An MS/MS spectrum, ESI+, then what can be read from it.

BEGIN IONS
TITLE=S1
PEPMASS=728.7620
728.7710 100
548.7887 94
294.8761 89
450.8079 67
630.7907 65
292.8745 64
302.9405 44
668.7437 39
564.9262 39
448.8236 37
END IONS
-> Precursor loses C2H4O2 to 668.7437, H3PO4 to 630.7907. Elutes at 26 s.

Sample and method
Sample origin: Homo sapiens
Run details: clinical group: bipolar disorder (type I); method: positive mode QTOF; material: fasted plasma
Study: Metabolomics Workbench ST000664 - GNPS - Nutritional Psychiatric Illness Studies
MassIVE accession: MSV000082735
